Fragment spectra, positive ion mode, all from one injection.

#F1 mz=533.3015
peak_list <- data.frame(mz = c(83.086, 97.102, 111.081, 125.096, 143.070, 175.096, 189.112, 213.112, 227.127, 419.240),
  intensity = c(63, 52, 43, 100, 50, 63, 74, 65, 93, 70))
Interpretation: Fragments with one fitting formula: 111.081 C7H11O+, 97.102 C7H13+, 83.086 C6H11+. Formula: undetermined. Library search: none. RT 257 s.

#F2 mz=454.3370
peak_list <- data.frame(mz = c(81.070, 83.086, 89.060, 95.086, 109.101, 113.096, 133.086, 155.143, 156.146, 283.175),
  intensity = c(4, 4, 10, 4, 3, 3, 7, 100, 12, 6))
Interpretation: Fragments with one fitting formula: 89.060 C4H9O2+. Candidate ion formulas, none certain: C22H48NO8+ (92% of fragment height). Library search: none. RT 257 s.

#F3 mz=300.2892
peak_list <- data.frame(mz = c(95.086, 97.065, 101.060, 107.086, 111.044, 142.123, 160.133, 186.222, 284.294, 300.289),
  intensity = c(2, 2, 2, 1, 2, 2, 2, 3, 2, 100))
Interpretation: Likely formula C18H37NO2 ([M+H]+, ion C18H38NO2+). RT 257 s.
Fragment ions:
  m/z 95.086 C7H11+
  m/z 97.065 C6H9O+
  m/z 101.060 C5H9O2+ (loss of C13H29N)
  m/z 107.086 C8H11+ (loss of C10H27NO2)
  m/z 142.123 C8H16NO+ (loss of C10H22O)
  m/z 160.133 C8H18NO2+ (loss of C10H20)
  m/z 186.222 C12H28N+ (loss of C6H10O2)
  m/z 300.289 C18H38NO2+ (precursor)

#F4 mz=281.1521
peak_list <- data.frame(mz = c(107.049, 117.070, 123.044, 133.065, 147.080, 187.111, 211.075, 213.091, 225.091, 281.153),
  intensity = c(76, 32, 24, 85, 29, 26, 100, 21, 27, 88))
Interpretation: Likely formula C19H20O2 ([M+H]+, ion C19H21O2+). RT 258 s.
Ranked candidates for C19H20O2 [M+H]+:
  Oc1ccc2cc1Oc1ccc(cc1)CCCC=CCC2 46%
  not listed 54%
Fragment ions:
  m/z 107.049 C7H7O+ (loss of C12H14O)
  m/z 117.070 C9H9+ (loss of C10H12O2)
  m/z 123.044 C7H7O2+ (loss of C12H14)
  m/z 133.065 C9H9O+ (loss of C10H12O)
  m/z 147.080 C10H11O+ (loss of C9H10O)
  m/z 187.111 C13H15O+ (loss of C6H6O)
  m/z 211.075 C14H11O2+ (loss of C5H10)
  m/z 213.091 C14H13O2+ (loss of C5H8)
  m/z 225.091 C15H13O2+ (loss of C4H8)
  m/z 281.153 C19H21O2+ (precursor)

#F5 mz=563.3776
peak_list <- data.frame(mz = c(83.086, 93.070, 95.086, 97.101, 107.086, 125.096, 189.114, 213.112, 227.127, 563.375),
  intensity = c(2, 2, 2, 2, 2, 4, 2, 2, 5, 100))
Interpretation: Tentatively PPG (9), CC(O)COC(C)COC(C)COC(C)COC(C)COC(C)COC(C)COC(C)COC(C)CO (C27H56O10, [M+Na]+). Likely class: Organooxygen compounds. Another ion of the same compound would help confirm this. RT 258 s.
Fragment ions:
  m/z 83.086 C6H11+
  m/z 93.070 C7H9+
  m/z 95.086 C7H11+
  m/z 97.101 C7H13+
  m/z 107.086 C8H11+
  m/z 125.096 C8H13O+
  m/z 213.112 C11H17O4+
  m/z 227.127 C12H19O4+
  m/z 563.375 C27H56NaO10+ (precursor)

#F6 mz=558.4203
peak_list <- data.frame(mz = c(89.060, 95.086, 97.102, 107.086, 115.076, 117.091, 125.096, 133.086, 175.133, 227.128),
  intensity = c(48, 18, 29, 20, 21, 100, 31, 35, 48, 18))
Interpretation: Likely formula C27H56O10 ([M+NH4]+, ion C27H60NO10+). A better scan would help confirm this. RT 258 s.
Ranked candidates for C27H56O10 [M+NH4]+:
  PPG (9), CC(O)COC(C)COC(C)COC(C)COC(C)COC(C)COC(C)COC(C)COC(C)CO 16%
  not listed 84%
Fragment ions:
  m/z 89.060 C4H9O2+
  m/z 95.086 C7H11+
  m/z 97.102 C7H13+
  m/z 107.086 C8H11+
  m/z 115.076 C6H11O2+
  m/z 117.091 C6H13O2+
  m/z 125.096 C8H13O+
  m/z 175.133 C9H19O3+
  m/z 227.128 C12H19O4+

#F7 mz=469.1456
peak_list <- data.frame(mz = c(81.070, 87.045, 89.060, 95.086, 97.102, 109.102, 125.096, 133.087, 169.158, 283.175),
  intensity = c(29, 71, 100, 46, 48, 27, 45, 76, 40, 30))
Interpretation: Fragments with one fitting formula: 109.102 C8H13+, 97.102 C7H13+, 95.086 C7H11+, 89.060 C4H9O2+, 87.045 C4H7O2+, 81.070 C6H9+. Commonly read as 89.060 (polyethylene glycol unit), though other structures fit. Formula: undetermined. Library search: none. RT 259 s.

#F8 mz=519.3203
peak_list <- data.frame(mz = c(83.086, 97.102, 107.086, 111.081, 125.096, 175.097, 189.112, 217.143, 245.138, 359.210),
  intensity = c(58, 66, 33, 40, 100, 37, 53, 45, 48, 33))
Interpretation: Fragments with one fitting formula: 111.081 C7H11O+, 107.086 C8H11+, 97.102 C7H13+, 83.086 C6H11+. Candidate ion formulas, none certain: C25H48N2O7P+ (100% of fragment height). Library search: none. RT 260 s.

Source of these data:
Listed for the study as a whole: Homo sapiens, environmental samples
MS platform: Orbitrap (Q-Exactive)
Study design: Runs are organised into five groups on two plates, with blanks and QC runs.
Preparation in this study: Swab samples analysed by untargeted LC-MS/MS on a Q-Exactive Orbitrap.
Material: swab
